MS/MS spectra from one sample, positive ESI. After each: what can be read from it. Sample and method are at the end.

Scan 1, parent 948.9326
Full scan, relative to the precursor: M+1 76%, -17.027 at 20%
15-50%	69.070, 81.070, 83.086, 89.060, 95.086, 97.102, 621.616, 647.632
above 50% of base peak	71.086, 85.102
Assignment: Ion formula probably C61H122NO5+. RT = 16.5 min.
Peaks: m/z 69.070 C5H9+; m/z 71.086 C5H11+; m/z 81.070 C6H9+; m/z 83.086 C6H11+; m/z 85.102 C6H13+; m/z 95.086 C7H11+; m/z 97.102 C7H13+

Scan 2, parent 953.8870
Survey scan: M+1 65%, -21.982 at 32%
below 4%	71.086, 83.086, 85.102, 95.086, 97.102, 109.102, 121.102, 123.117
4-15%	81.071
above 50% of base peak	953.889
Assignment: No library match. Formula: undetermined. Low-mass fragments fit 123.117 C9H15+, 121.102 C9H13+, 109.102 C8H13+, 97.102 C7H13+, 95.086 C7H11+, 85.102 C6H13+, 83.086 C6H11+, 81.071 C6H9+, 71.086 C5H11+. RT = 16.6 min

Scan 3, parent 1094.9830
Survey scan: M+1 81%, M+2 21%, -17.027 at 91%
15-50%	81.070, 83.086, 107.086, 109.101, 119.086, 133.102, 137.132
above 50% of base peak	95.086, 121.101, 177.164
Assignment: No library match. Formula: undetermined. Low-mass fragments fit 137.132 C10H17+, 133.102 C10H13+, 121.101 C9H13+, 119.086 C9H11+, 109.101 C8H13+, 107.086 C8H11+, 95.086 C7H11+, 83.086 C6H11+, 81.070 C6H9+. RT = 16.6 min

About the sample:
Source: Mus musculus
Mass spectrometer: Thermo Q Exactive HF-X Orbitrap
Preparation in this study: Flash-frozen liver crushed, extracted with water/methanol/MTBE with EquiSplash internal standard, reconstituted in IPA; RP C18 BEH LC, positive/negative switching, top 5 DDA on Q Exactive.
Extract: water/methanol/MTBE liquid-liquid partition
Method: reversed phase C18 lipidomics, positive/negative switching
Genotype: wild type
Material: liver
Strain: C57BL/6J
Project: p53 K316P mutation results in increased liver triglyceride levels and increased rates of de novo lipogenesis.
